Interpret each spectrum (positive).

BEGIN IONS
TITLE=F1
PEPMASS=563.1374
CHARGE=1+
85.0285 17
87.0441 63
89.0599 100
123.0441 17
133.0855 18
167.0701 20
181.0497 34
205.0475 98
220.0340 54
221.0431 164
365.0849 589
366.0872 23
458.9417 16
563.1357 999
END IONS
[M+Na]+ of C24H28O14; a weak lead is COc1cc(C(=O)OCC2OC(Oc3c(OC)cc(C(=O)O)cc3OC)C(O)C(O)C2O)cc(OC)c1O or something close to it. Class: Tannins. tR 169 s.
Chance of each structure for C24H28O14 [M+Na]+: COc1cc(C(=O)OCC2OC(Oc3c(OC)cc(C(=O)O)cc3OC)C(O)C(O)C2O)cc(OC)c1O: 61% | COc1cc(C(=O)OCC2OC(OC(=O)c3cc(OC)c(O)c(OC)c3)C(O)C(O)C2O)cc(OC)c1O: 12% | other: 27%
Assigned peaks: 563.1357 precursor | 365.0849 C15H18NaO9+ | 221.0431 C9H10NaO5+ | 205.0475 C9H10NaO4+ | 181.0497 C9H9O4+ | 89.0599 C4H9O2+ | 87.0441 C4H7O2+

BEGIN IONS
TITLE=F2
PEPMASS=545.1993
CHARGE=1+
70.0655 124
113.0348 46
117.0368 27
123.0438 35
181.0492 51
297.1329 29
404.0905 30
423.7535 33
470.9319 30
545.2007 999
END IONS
Low-mass fragments fit 113.0348 C4H5N2O2+, 70.0655 C4H8N+. Commonly read as 70.0655 (proline immonium), though other structures fit. tR 173 s.

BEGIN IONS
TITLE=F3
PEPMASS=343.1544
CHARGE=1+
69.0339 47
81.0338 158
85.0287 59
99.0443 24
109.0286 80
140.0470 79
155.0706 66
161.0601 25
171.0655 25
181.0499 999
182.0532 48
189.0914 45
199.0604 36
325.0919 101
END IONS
Tentative composition C20H23O5+. tR 182 s.
Assigned peaks: 189.0914 C12H13O2+ | 181.0499 C9H9O4+ | 155.0706 C8H11O3+ | 109.0286 C6H5O2+ | 85.0287 C4H5O2+ | 81.0338 C5H5O+ | 69.0339 C4H5O+

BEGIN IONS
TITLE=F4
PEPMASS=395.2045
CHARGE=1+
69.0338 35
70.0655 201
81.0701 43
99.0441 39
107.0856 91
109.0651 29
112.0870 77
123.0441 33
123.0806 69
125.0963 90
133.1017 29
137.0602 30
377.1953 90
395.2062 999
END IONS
Precursor loses H2O to 377.1953. Low-mass fragments fit 123.0806 C8H11O+, 123.0441 C7H7O2+, 112.0870 C5H10N3+, 109.0651 C7H9O+, 107.0856 C8H11+, 99.0441 C5H7O2+, 81.0701 C6H9+, 70.0655 C4H8N+, 69.0338 C4H5O+. Commonly read as 70.0655 (proline immonium), though other structures fit. Tentative formulas, best first: C17H27N6O5+ (100% of fragment height). tR 183 s.

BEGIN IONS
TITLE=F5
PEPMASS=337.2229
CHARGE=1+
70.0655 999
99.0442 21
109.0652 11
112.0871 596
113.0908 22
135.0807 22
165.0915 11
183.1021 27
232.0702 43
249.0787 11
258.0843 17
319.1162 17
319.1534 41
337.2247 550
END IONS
Low-mass fragments fit 112.0871 C5H10N3+, 70.0655 C4H8N+. Commonly read as 70.0655 (proline immonium), though other structures fit. Tentative formulas, best first: C17H29N4O3+ (72% of fragment height). tR 168 s.

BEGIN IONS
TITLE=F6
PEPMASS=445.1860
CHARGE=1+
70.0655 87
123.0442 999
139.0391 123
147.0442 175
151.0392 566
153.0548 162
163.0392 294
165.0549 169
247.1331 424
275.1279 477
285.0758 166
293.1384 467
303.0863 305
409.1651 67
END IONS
Likely formula C24H28O8 ([M+H]+, ion C24H29O8+). tR 178 s.
Assigned peaks: 409.1651 C24H25O6+ | 303.0863 C16H15O6+ | 293.1384 C16H21O5+ | 285.0758 C16H13O5+ | 275.1279 C16H19O4+ | 247.1331 C15H19O3+ | 165.0549 C9H9O3+ | 163.0392 C9H7O3+ | 153.0548 C8H9O3+ | 151.0392 C8H7O3+ | 147.0442 C9H7O2+ | 139.0391 C7H7O3+ | 123.0442 C7H7O2+

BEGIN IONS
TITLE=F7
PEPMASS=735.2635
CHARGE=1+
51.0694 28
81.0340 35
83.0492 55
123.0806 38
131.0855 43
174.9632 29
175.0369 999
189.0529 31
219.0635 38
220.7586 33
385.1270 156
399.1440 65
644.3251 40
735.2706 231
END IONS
Tentative composition C37H44NaO14+. tR 175 s.
Chance of each structure for C37H44O14 [M+Na]+: COc1cc(C(O)C(CO)Oc2ccc(C(O)C(CO)Oc3ccc(C(O)C(CO)c4ccc(O)c(OC)c4)cc3OC)cc2OC)ccc1O: 13% | other: 87%
Assigned peaks: 735.2706 precursor | 399.1440 C22H23O7+ | 175.0369 C8H8NaO3+ | 131.0855 C10H11+ | 83.0492 C5H7O+

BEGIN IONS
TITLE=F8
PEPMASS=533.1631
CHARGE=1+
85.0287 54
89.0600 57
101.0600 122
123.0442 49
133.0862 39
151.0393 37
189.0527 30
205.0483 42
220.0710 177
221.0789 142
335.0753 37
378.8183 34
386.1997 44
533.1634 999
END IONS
Low-mass fragments fit 123.0442 C7H7O2+, 101.0600 C5H9O2+, 89.0600 C4H9O2+, 85.0287 C4H5O2+. Commonly read as 89.0600 (polyethylene glycol unit), though other structures fit. tR 180 s.

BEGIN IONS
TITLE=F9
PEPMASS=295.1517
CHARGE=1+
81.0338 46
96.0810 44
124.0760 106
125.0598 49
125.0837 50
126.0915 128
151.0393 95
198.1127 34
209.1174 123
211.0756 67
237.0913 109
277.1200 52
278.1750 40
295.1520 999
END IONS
Tentative composition C14H24NaO5+. This ion alone may not settle the call. tR 171 s.

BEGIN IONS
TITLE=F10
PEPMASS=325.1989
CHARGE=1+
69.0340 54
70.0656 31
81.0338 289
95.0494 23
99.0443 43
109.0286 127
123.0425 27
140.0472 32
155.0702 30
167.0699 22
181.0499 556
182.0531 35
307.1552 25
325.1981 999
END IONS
Low-mass fragments fit 109.0286 C6H5O2+, 99.0443 C5H7O2+, 81.0338 C5H5O+, 70.0656 C4H8N+, 69.0340 C4H5O+. tR 182 s.

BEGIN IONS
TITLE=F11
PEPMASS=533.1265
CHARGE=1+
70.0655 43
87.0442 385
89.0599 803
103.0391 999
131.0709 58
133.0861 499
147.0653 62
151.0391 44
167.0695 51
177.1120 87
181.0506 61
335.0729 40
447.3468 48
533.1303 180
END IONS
Tentative composition C23H26NaO13+. This scan alone may not settle the call. tR 172 s.
Chance of each structure for C23H26O13 [M+Na]+: COc1cc(C(=O)O)ccc1OC1OC(COC(=O)c2cc(OC)c(O)c(OC)c2)C(O)C(O)C1O: 12% | COc1cc(C(=O)OCC2OC(Oc3cccc(C(=O)O)c3OC)C(O)C(O)C2O)cc(OC)c1O: 3% | other: 85%
Assigned peaks: 533.1303 precursor | 181.0506 C9H9O4+ | 177.1120 C8H17O4+ | 167.0695 C9H11O3+ | 151.0391 C8H7O3+ | 147.0653 C6H11O4+ | 131.0709 C6H11O3+ | 103.0391 C4H7O3+ | 89.0599 C4H9O2+ | 87.0442 C4H7O2+

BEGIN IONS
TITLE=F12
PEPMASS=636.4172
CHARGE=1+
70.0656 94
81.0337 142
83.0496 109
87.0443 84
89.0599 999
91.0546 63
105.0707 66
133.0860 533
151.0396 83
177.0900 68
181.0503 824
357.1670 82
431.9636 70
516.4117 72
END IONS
Tentative composition C28H62NO14+. tR 182 s.
Chance of each structure for C28H58O14 [M+NH4]+: OCCOCCOCCOCCOCCOCCOCCCCOCCOCCOCCOCCOCCOCCO (in silico): 14% | other: 86%
Assigned peaks: 181.0503 C9H9O4+ | 151.0396 C8H7O3+ | 105.0707 C8H9+ | 91.0546 C7H7+ | 89.0599 C4H9O2+ | 87.0443 C4H7O2+ | 83.0496 C5H7O+ | 81.0337 C5H5O+

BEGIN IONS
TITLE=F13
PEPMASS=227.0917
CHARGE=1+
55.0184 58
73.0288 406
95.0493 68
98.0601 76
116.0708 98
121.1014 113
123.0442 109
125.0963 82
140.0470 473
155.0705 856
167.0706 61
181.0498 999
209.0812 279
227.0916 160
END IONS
[M+H]+ of C11H14O5; a weak lead is COc1cc(C(=O)CCO)cc(OC)c1O or something close to it. tR 173 s.
Chance of each structure for C11H14O5 [M+H]+: COc1cc(C(=O)CCO)cc(OC)c1O: 44% | COc1cc(C(=O)CCO)cc(CO)c1O: 3% | other: 53%
Assigned peaks: 227.0916 precursor | 209.0812 C11H13O4+ | 181.0498 C9H9O4+ | 167.0706 C9H11O3+ | 155.0705 C8H11O3+ | 140.0470 C7H8O3+• | 123.0442 C7H7O2+ | 95.0493 C6H7O+ | 73.0288 C3H5O2+ | 55.0184 C3H3O+

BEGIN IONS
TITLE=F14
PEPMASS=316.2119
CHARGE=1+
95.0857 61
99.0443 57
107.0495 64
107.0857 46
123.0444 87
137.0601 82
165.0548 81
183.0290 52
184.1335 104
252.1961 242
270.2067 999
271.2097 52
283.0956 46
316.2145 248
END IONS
Likely formula C16H29NO5 ([M+H]+, ion C16H30NO5+). tR 183 s.
Assigned peaks: 316.2145 precursor | 270.2067 C15H28NO3+ | 252.1961 C15H26NO2+ | 184.1335 C10H18NO2+ | 165.0548 C9H9O3+ | 137.0601 C8H9O2+ | 123.0444 C7H7O2+ | 107.0857 C8H11+ | 107.0495 C7H7O+ | 99.0443 C5H7O2+ | 95.0857 C7H11+

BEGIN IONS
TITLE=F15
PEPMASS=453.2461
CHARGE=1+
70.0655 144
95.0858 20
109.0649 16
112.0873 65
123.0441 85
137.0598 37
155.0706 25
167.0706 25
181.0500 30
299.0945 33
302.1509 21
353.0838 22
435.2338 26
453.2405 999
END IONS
Low-mass fragments fit 155.0706 C8H11O3+, 123.0441 C7H7O2+, 109.0649 C7H9O+, 95.0858 C7H11+, 70.0655 C4H8N+. Commonly read as 70.0655 (proline immonium), though other structures fit. tR 183 s.

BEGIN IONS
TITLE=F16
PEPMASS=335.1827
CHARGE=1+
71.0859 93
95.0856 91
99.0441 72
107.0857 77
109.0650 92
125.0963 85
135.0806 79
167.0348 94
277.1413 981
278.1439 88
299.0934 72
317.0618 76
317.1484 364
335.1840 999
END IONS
[M+Na]+ of C17H28O5; best candidate, uncertain: Arteether, CCOC1OC2OC3(C)CCC4C(C)CCC(C1C)C24OO3. This scan alone may not settle the call. tR 183 s.
Chance of each structure for C17H28O5 [M+Na]+: Arteether, CCOC1OC2OC3(C)CCC4C(C)CCC(C1C)C24OO3: 54% | other: 46%
Assigned peaks: 335.1840 precursor | 277.1413 C14H22NaO4+ | 167.0348 C8H7O4+ | 135.0806 C9H11O+ | 109.0650 C7H9O+ | 107.0857 C8H11+ | 99.0441 C5H7O2+ | 95.0856 C7H11+ | 71.0859 C5H11+

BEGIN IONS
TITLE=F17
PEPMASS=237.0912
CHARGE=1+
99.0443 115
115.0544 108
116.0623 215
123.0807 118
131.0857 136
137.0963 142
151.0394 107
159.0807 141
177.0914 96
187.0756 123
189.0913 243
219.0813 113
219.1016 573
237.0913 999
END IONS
Tentative composition C16H13O2+. tR 169 s.

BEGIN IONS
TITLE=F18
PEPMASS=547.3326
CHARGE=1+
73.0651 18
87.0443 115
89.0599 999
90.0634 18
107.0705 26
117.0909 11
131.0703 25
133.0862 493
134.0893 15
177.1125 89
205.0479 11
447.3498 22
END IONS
Likely dodecaethylene glycol, OCCOCCOCCOCCOCCOCCOCCOCCOCCOCCOCCOCCO or a close isomer (C24H50O13, [M+H]+). Class: Organooxygen compounds. tR 177 s.
Chance of each structure for C24H50O13 [M+H]+: dodecaethylene glycol, OCCOCCOCCOCCOCCOCCOCCOCCOCCOCCOCCOCCO: 42% | other: 58%
Assigned peaks: 177.1125 C8H17O4+ | 89.0599 C4H9O2+ | 87.0443 C4H7O2+

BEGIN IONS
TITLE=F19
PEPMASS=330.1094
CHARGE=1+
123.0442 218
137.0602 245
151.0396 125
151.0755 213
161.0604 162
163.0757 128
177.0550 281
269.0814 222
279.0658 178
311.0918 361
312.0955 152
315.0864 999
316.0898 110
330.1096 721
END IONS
Tentative formulas, best first: C14H21NO6P+ (88% of fragment height); C16H16N3O5+ (86% of fragment height). If right, neutral C14H20NO6P, [M+H]+. Assuming C14H21NO6P+: peaks explained: 177.0550 C10H9O3+, 163.0757 C10H11O2+, 161.0604 C10H9O2+, 151.0755 C9H11O2+, 151.0396 C8H7O3+, 137.0602 C8H9O2+, 123.0442 C7H7O2+. tR 168 s.

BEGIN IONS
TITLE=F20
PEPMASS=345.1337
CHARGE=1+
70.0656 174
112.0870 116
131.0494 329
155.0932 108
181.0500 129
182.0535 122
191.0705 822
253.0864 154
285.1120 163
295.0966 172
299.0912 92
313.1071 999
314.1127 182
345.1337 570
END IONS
Precursor loses CH4O to 313.1071, C2H4O2 to 285.1120. Low-mass fragments fit 112.0870 C5H10N3+, 70.0656 C4H8N+. Commonly read as 70.0656 (proline immonium), though other structures fit. tR 174 s.

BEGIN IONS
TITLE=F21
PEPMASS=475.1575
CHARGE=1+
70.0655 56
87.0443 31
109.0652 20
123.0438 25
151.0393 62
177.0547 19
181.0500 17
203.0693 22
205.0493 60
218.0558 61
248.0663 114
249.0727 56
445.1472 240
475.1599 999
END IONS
Precursor loses CH2O to 445.1472. Low-mass fragments fit 109.0652 C7H9O+, 87.0443 C4H7O2+, 70.0655 C4H8N+. Commonly read as 70.0655 (proline immonium), though other structures fit. tR 172 s.

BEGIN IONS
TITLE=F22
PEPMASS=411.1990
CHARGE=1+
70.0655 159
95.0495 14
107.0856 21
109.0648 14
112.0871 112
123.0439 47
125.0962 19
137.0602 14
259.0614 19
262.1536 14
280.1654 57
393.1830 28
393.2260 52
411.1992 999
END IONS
Low-mass fragments fit 137.0602 C8H9O2+, 112.0871 C5H10N3+, 109.0648 C7H9O+, 107.0856 C8H11+, 95.0495 C6H7O+, 70.0655 C4H8N+. Commonly read as 70.0655 (proline immonium), though other structures fit. Tentative formulas, best first: C17H27N6O6+ (84% of fragment height). tR 175 s.

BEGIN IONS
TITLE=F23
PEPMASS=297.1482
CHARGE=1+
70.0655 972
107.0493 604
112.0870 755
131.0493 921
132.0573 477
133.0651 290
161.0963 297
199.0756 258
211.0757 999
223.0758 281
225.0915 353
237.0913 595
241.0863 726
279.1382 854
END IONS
Precursor loses H2O to 279.1382, C4H8 to 241.0863. Low-mass fragments fit 112.0870 C5H10N3+, 107.0493 C7H7O+, 70.0655 C4H8N+. Commonly read as 70.0655 (proline immonium), though other structures fit. tR 168 s.

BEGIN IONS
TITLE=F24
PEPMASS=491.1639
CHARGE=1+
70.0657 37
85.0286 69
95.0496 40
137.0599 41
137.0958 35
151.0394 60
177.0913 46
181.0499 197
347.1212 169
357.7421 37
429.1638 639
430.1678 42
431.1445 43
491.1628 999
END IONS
Tentative composition C21H28N2NaO10+. This ion alone may not settle the call. tR 180 s.
Assigned peaks: 491.1628 precursor | 429.1638 C20H26N2NaO7+ | 347.1212 C15H20N2NaO6+ | 181.0499 C9H9O4+ | 177.0913 C11H13O2+ | 151.0394 C8H7O3+ | 137.0958 C9H13O+ | 137.0599 C8H9O2+ | 95.0496 C6H7O+ | 85.0286 C4H5O2+ | 70.0657 C4H8N+

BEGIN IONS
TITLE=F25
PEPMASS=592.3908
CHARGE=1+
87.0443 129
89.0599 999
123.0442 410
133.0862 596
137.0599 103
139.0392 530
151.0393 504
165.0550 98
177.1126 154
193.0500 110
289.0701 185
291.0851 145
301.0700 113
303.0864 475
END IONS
Likely formula C26H54O13 ([M+NH4]+, ion C26H58NO13+). Class: Organooxygen compounds. tR 177 s.
Chance of each structure for C26H54O13 [M+NH4]+: CCOCCOCCOCCOCCOCCOCCOCCOCCOCCOCCOCCOCCO: 30% | OCCOCCOCCOCCOCCOCCCCOCCOCCOCCOCCOCCOCCO: 14% | other: 56%
Assigned peaks: 193.0500 C10H9O4+ | 177.1126 C8H17O4+ | 165.0550 C9H9O3+ | 151.0393 C8H7O3+ | 139.0392 C7H7O3+ | 137.0599 C8H9O2+ | 123.0442 C7H7O2+ | 89.0599 C4H9O2+ | 87.0443 C4H7O2+

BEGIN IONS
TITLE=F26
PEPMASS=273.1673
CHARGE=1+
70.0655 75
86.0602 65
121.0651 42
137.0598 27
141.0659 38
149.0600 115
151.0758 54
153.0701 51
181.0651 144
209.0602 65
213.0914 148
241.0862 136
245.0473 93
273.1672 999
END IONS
Low-mass fragments fit 86.0602 C4H8NO+, 70.0655 C4H8N+. Commonly read as 70.0655 (proline immonium), though other structures fit. tR 178 s.

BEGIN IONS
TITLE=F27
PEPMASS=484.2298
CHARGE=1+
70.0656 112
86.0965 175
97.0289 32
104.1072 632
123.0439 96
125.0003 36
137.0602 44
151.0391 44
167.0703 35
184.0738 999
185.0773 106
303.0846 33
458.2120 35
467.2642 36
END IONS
Likely formula C20H38NO10P ([M+H]+, ion C20H39NO10P+). tR 177 s.
Chance of each structure for C20H38NO10P [M+H]+: CCCCCC(=O)OCC(COP(=O)([O-])OCC[N+](C)(C)C)OC(=O)CCCCC(=O)O (in silico): 4% | CCCCCCC(=O)OCC(COP(=O)([O-])OCC[N+](C)(C)C)OC(=O)CCCC(=O)O (in silico): 4% | CCCCCC(=O)OC(COC(=O)CCCCC(=O)O)COP(=O)([O-])OCC[N+](C)(C)C (in silico): 3% | other: 89%
Assigned peaks: 184.0738 C5H15NO4P+ | 151.0391 C8H7O3+ | 137.0602 C8H9O2+ | 123.0439 C7H7O2+ | 104.1072 C5H14NO+ | 86.0965 C5H12N+ | 70.0656 C4H8N+

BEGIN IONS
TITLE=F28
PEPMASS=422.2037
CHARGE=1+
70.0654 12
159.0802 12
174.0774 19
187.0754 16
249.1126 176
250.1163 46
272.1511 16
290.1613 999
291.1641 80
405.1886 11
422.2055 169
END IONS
Precursor loses C5H8O4 to 290.1613. tR 168 s.

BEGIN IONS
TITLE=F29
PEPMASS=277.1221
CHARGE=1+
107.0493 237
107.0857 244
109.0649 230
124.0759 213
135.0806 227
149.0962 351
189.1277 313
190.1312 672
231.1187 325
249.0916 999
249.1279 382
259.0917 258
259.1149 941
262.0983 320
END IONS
Precursor loses CO to 249.1279, C2H4 to 249.0916. Low-mass fragments fit 135.0806 C9H11O+, 124.0759 C7H10NO+, 109.0649 C7H9O+, 107.0857 C8H11+, 107.0493 C7H7O+. tR 166 s.

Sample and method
MS platform: Q Exactive
Sample: method: C18 RP-UHPLC Q Exactive positive; run type: blank
Dataset: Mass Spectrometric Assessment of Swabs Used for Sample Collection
